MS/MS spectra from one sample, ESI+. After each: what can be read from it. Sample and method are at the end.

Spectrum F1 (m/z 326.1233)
57.0706: 8.0 [C4H9+], 69.0339: 7.8 [C4H5O+], 74.0970: 100.0 [C4H12N+], 89.0602: 50.4 [C4H9O2+]
107.0858: 9.4 [C8H11+], 119.0860: 8.5 [C9H11+], 121.1012: 9.6 [C9H13+], 124.0761: 9.0 [C7H10NO+]
133.0862: 28.2 [C6H13O3+], 133.1013: 7.8 [C10H13+], 138.0915: 9.5 [C8H12NO+], 145.0654: 8.3 [C10H9O+]
165.0902: 7.8, 166.0866: 8.0 [C9H12NO2+], 175.0755: 7.9 [C11H11O2+], 176.1068: 12.3 [C11H14NO+]
201.0903: 8.2, 206.0813: 10.3 [C11H12NO3+], 217.1230: 8.7 [C14H17O2+], 218.1169: 11.1
218.2666: 31.3, 220.0967: 14.8 [C12H14NO3+], 234.1136: 16.0 [C13H16NO3+ loss of C2H4O4], 236.1267: 11.2
244.0996: 7.6, 244.1692: 10.4, 248.0928: 15.5 [C13H14NO4+ loss of C2H6O3], 262.1068: 25.7
266.1026: 15.9 [C13H16NO5+ loss of C2H4O2], 280.1171: 24.6, 281.1024: 19.4 [C14H17O6+ loss of CH3NO], 290.1039: 14.6 [C15H16NO5+ loss of 2 H2O]
308.1101: 30.3, 308.1459: 13.6, 309.0972: 8.6 [C15H17O7+ loss of NH3], 326.1250: 27.4 [precursor]
Call: C15H20NO7+; most likely C15H19NO7 as [M+H]+. No structure assigned. Elutes at 3.2 min.

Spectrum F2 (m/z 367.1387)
74.0970: 100.0, 107.0858: 16.8 [C8H11+], 109.0649: 17.4 [C7H9O+], 143.0854: 23.1 [C11H11+]
147.0806: 16.7 [C10H11O+], 157.1013: 23.6 [C12H13+], 159.0804: 21.8 [C11H11O+], 171.1169: 18.5 [C13H15+]
173.0960: 26.9 [C12H13O+], 175.0753: 18.6 [C11H11O2+], 185.0961: 23.9 [C13H13O+], 187.0749: 20.3 [C12H11O2+]
187.1115: 26.5 [C13H15O+], 189.0903: 28.9, 197.0969: 18.5 [C14H13O+], 201.0906: 39.0 [C13H13O2+]
203.0699: 17.4 [C12H11O3+], 203.1062: 20.9, 213.0911: 18.5 [C14H13O2+], 213.1268: 17.0
215.0701: 17.5 [C13H11O3+], 215.1066: 23.3 [C14H15O2+], 229.0856: 22.0 [C14H13O3+], 229.1218: 16.1
243.1016: 26.1 [C15H15O3+], 247.0961: 16.3, 257.1169: 26.6, 261.1129: 17.2 [C15H17O4+]
275.0929: 23.4 [C15H15O5+ loss of C3H8O3], 285.1125: 25.4 [C17H17O4+ loss of CH6O4], 289.1087: 16.2 [C16H17O5+ loss of C2H6O3], 303.1239: 41.1 [C17H19O5+ loss of CH2O2 + H2O]
321.1004: 17.4, 321.1378: 16.1, 331.1229: 21.4, 349.1386: 34.6
Call: C18H23O8+; most likely C18H22O8 as [M+H]+. No structure assigned. Elutes at 3.1 min.

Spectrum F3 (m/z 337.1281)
74.0973: 61.5, 119.0854: 40.0 [C9H11+], 143.0854: 37.3 [C11H11+], 145.1010: 44.9 [C11H13+]
147.0803: 43.3 [C10H11O+], 157.1004: 54.6, 159.0801: 52.2 [C11H11O+], 159.1167: 38.5 [C12H15+]
161.0959: 43.5 [C11H13O+], 163.0750: 51.0 [C10H11O2+], 171.0803: 39.4 [C12H11O+], 171.1166: 38.0 [C13H15+]
173.0960: 71.6 [C12H13O+], 175.0751: 41.0 [C11H11O2+], 175.1115: 42.8 [C12H15O+], 185.0960: 74.1 [C13H13O+]
187.1115: 49.8 [C13H15O+], 189.0906: 71.3 [C12H13O2+], 199.0755: 37.3 [C13H11O2+], 199.1115: 36.5 [C14H15O+]
201.0907: 40.0 [C13H13O2+], 201.1268: 42.3, 203.1066: 54.6 [C13H15O2+], 213.0905: 42.3
217.0859: 45.4 [C13H13O3+], 227.1061: 60.4, 229.1219: 38.3, 231.1021: 71.9 [C14H15O3+]
245.0811: 48.7 [C14H13O4+ loss of C3H8O3], 245.1149: 69.4, 255.1017: 50.1 [C16H15O3+ loss of CH6O4], 273.1133: 96.4 [C16H17O4+ loss of CH2O2 + H2O]
277.1141: 40.3, 291.1268: 72.3, 319.1268: 100.0, 319.2084: 47.7
Call: C17H21O7+; most likely C17H20O7 as [M+H]+. No structure assigned. Elutes at 3.2 min.

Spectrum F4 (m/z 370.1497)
57.0706: 10.5 [C4H9+], 74.0970: 100.0 [C4H12N+], 102.0917: 3.4, 137.0597: 3.1
147.0810: 3.2, 175.0755: 3.2, 191.0703: 3.7, 201.0909: 3.8
203.1055: 3.8, 215.1067: 4.1 [C14H15O2+], 217.9860: 7.9, 218.0118: 6.0
250.1424: 3.0, 260.0934: 4.4 [C14H14NO4+], 260.1293: 3.1, 278.1026: 6.2 [C14H16NO5+ loss of C3H8O3]
289.1087: 4.7 [C16H17O5+ loss of CH7NO3], 303.3284: 3.2, 306.1345: 4.1 [C16H20NO5+ loss of CH2O2 + H2O], 307.1167: 4.7
317.1001: 3.7, 324.1074: 3.4, 334.1318: 3.1, 335.1100: 5.4
352.0976: 5.2, 352.1417: 5.9, 353.1223: 6.0, 370.1446: 4.2
Call: Tentative composition C17H24NO8+. Elutes at 3.2 min.

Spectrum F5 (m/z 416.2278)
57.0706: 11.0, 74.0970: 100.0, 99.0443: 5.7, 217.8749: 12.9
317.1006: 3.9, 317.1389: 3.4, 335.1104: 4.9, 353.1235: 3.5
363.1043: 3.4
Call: Formula candidates: C20H34NO8+ (score 0.20, explains 35%). Low-mass fragments fit 99.0443 C5H7O2+, 74.0970 C4H12N+. Elutes at 3.1 min.

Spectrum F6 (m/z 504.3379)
57.0707: 6.5 [C4H9+], 73.0585: 5.2, 74.0970: 100.0, 89.0602: 74.1 [C4H9O2+]
89.9279: 5.4, 96.1264: 5.2, 133.0861: 34.0 [C6H13O3+], 177.1123: 10.0 [C8H17O4+]
224.7972: 9.1, 243.7494: 5.0, 426.6574: 5.0
Call: Tentative composition C22H50NO11+. The call may need more than this one scan. Elutes at 3.3 min.

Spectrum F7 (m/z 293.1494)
105.0698: 7.1 [C8H9+], 119.0859: 11.7 [C9H11+], 124.0761: 12.3 [C7H10NO+], 131.0858: 11.9 [C10H11+]
133.0652: 6.6 [C9H9O+], 133.1013: 7.5 [C10H13+], 138.0914: 7.3 [C8H12NO+], 145.0647: 8.7 [C10H9O+]
145.1010: 11.9 [C11H13+], 147.0800: 8.3 [C10H11O+], 149.0961: 6.9 [C10H13O+], 157.1011: 9.9 [C12H13+]
159.0803: 11.3 [C11H11O+], 159.1162: 9.8, 161.0965: 8.6 [C11H13O+], 173.0959: 19.1 [C12H13O+]
177.0909: 9.8 [C11H13O2+], 185.0962: 7.2 [C13H13O+], 187.0749: 11.0, 187.1114: 11.1 [C13H15O+]
189.0903: 6.8, 201.0906: 15.7, 202.1228: 6.7 [C13H16NO+ loss of C2H5NO3], 203.1064: 9.4 [C13H15O2+ loss of C2H6N2O2]
205.0866: 8.1 [C12H13O3+ loss of C3H8N2O], 206.1173: 8.6 [C12H16NO2+ loss of C3H5NO2], 219.1021: 10.3 [C13H15O3+ loss of C2H6N2O], 229.0856: 9.4
229.1229: 9.4, 230.1167: 7.7, 247.0942: 12.4, 247.1382: 8.9
248.1270: 9.7, 275.0976: 8.4, 275.1368: 15.5, 293.1491: 100.0 [precursor]
Call: Tentative composition C15H21N2O4+. This scan alone may not settle the call. Elutes at 3.2 min.

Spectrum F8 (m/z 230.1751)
84.0815: 3.4, 95.0857: 3.2, 112.1124: 38.7 [C7H14N+], 130.1228: 41.2 [C7H16NO+ (*N1CCCCC1CCO)]
174.1125: 100.0 [C8H16NO3+ (*OC(=O)N1CCCCC1CCO)], 218.2695: 3.8, 230.1754: 17.9 [precursor]
Call: [M+H]+ of C12H23NO3, probably Icaridin, CCC(C)OC(=O)N1CCCCC1CCO. Class: Piperidines. Elutes at 3.3 min.
Structure candidates for C12H23NO3 [M+H]+, most likely first: Icaridin, CCC(C)OC(=O)N1CCCCC1CCO (81%); other (19%)

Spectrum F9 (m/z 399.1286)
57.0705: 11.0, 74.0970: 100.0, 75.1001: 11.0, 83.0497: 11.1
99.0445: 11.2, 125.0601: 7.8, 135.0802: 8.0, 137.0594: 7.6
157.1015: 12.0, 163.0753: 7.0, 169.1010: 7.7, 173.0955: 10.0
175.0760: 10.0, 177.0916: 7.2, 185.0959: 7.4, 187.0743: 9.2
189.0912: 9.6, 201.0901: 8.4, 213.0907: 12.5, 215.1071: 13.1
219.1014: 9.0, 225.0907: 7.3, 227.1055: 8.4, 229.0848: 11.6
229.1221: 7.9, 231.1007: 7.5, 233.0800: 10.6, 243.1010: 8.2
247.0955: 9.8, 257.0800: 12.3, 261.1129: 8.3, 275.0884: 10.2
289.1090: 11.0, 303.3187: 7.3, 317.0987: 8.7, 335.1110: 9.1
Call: Ion formula C18H23O10+; adduct and structure open. This scan alone may not settle the call. Much of the strong signal is not assigned to this ion. Elutes at 3.1 min.

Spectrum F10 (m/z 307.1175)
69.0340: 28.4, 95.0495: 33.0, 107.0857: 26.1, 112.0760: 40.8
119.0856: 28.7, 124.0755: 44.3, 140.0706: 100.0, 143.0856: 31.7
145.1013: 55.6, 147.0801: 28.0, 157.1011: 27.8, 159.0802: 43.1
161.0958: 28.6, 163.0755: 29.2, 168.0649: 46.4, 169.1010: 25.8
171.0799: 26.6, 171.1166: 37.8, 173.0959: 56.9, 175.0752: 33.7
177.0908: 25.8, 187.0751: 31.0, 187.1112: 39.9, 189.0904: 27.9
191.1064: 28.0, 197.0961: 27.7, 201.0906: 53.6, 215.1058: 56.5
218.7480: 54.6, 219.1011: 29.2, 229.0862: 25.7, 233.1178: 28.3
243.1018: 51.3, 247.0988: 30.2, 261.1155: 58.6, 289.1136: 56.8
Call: Mass differences fit CH2O2 + H2O to 243.1018, C2H2O3 to 233.1178, C5H8O4 to 175.0752. Low-mass fragments fit 145.1013 C11H13+, 143.0856 C11H11+, 140.0706 C7H10NO2+, 119.0856 C9H11+, 112.0760 C6H10NO+, 107.0857 C8H11+, 95.0495 C6H7O+, 69.0340 C4H5O+. Elutes at 3.3 min.

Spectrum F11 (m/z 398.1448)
57.0706: 10.3 [C4H9+], 74.0970: 100.0, 83.0494: 3.6, 219.0012: 8.0
271.0984: 3.3, 317.1018: 3.0, 380.1359: 4.6 [C18H22NO8+ loss of H2O]
Call: Tentative composition C18H24NO9+. This scan alone may not settle the call. Elutes at 3.1 min.

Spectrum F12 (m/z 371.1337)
57.0706: 10.4 [C4H9+], 74.0970: 100.0, 91.0580: 13.9, 95.0495: 10.8 [C6H7O+]
111.0442: 10.3 [C6H7O2+], 119.0856: 9.2 [C9H11+], 123.0804: 11.2 [C8H11O+], 135.0801: 9.8 [C9H11O+]
149.0597: 11.4 [C9H9O2+], 157.1010: 14.3 [C12H13+], 159.0803: 9.3 [C11H11O+], 161.0597: 10.6 [C10H9O2+]
173.0958: 14.8 [C12H13O+], 175.0751: 9.5 [C11H11O2+], 177.0909: 11.6 [C11H13O2+], 179.0698: 9.3 [C10H11O3+]
185.0967: 11.2 [C13H13O+], 187.0759: 11.7 [C12H11O2+], 189.0910: 10.4 [C12H13O2+], 191.0699: 12.2 [C11H11O3+]
191.1069: 10.1 [C12H15O2+], 201.0905: 10.1, 203.0699: 10.6 [C12H11O3+], 205.0851: 10.6
215.1067: 11.0 [C14H15O2+], 217.0857: 16.6 [C13H13O3+], 219.0656: 10.6 [C12H11O4+], 229.0867: 9.5 [C14H13O3+]
243.1018: 14.2 [C15H15O3+], 261.1120: 10.9 [C15H17O4+], 275.0913: 10.0 [C15H15O5+ loss of C2H8O4], 285.0087: 9.9
289.1053: 14.6, 297.1106: 9.3, 297.1461: 9.5, 307.1196: 10.6
Call: C17H23O9+; most likely C17H22O9 as [M+H]+. No structure assigned. Elutes at 3.1 min.

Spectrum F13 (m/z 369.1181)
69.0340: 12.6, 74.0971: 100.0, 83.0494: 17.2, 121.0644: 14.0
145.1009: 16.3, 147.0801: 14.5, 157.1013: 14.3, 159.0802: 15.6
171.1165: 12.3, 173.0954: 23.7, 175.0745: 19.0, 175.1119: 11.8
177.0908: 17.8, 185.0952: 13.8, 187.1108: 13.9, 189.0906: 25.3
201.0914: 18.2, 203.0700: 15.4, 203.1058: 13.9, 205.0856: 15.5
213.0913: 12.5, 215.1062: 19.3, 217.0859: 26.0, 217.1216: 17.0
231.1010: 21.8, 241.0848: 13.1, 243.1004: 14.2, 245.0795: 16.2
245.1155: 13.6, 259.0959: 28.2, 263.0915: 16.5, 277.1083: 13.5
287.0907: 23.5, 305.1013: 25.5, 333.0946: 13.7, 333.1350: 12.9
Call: Tentative composition C17H21O9+. This scan alone may not settle the call. Elutes at 3.3 min.

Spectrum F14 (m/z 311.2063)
59.0498: 100.0 [C3H7O+], 74.0972: 18.1, 83.0495: 10.4 [C5H7O+], 89.0602: 98.0 [C4H9O2+]
105.0701: 8.8 [C8H9+], 109.0649: 9.9 [C7H9O+], 119.0857: 11.9 [C9H11+], 133.0857: 24.9 [C6H13O3+]
135.0802: 8.6 [C9H11O+], 138.0915: 12.9, 145.1009: 9.4 [C11H13+], 147.0801: 11.4 [C10H11O+]
149.0595: 8.6 [C9H9O2+], 149.0961: 13.3 [C10H13O+], 159.0802: 11.5 [C11H11O+], 159.1167: 9.4 [C12H15+]
161.0957: 11.5 [C11H13O+], 163.0749: 11.8 [C10H11O2+], 173.0960: 11.1, 175.0754: 8.4
175.1117: 10.4, 177.0910: 12.7, 191.0699: 9.8, 191.1063: 11.7
195.1216: 10.7, 201.0908: 15.5, 203.1063: 9.9, 205.0856: 18.8
219.1013: 22.6, 229.0849: 9.3, 247.0949: 16.9, 265.1083: 9.7
266.1376: 8.7, 293.1047: 9.1, 293.1461: 10.6, 311.2020: 8.7
Call: Tentative composition C14H31O7+. Elutes at 3.2 min.
Structure candidates for C14H30O7 [M+H]+, most likely first: COCCOCCOCCOCCOCCOCCOC (5%); CC(CO)OCC(C)OCCOCCOCCOCCO (in silico) (3%); CC(O)COC(C)COCCOCCOCCOCCO (in silico) (3%); other (89%)

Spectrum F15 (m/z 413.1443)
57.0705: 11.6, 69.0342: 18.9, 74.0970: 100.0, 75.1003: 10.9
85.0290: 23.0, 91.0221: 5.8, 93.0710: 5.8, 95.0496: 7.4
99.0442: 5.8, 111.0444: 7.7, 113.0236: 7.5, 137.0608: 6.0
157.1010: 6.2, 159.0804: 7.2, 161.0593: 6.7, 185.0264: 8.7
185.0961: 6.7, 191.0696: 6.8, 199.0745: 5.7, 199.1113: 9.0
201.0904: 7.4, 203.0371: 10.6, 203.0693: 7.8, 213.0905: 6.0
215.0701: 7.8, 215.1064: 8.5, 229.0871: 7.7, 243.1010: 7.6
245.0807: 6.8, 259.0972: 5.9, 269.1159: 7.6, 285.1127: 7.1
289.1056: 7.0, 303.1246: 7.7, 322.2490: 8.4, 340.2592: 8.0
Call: C19H25O10+; most likely C19H24O10 as [M+H]+. No structure assigned. Much of the strong signal is not assigned to this ion. Elutes at 3.3 min.

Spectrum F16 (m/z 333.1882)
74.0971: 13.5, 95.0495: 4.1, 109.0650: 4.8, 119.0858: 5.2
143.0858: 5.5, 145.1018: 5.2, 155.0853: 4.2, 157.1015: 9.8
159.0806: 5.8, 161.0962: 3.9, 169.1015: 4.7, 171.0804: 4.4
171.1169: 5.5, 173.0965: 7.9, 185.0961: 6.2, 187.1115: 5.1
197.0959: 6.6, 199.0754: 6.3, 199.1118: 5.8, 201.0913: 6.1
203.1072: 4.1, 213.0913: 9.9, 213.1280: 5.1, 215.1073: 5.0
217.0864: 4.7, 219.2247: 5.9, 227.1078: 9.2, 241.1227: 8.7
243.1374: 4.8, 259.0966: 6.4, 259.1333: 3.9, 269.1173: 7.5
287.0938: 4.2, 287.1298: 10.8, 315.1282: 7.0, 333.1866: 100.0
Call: Probably not a sample metabolite as such: calcium adduct ion, CaC14H33N2O2S+. Elutes at 3.2 min.

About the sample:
Source given for the study: environmental samples
MS platform: Q Exactive
Material: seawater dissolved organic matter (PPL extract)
Setting: CTD cast seawater
Method: LC-MS/MS positive mode, Q Exactive
Project: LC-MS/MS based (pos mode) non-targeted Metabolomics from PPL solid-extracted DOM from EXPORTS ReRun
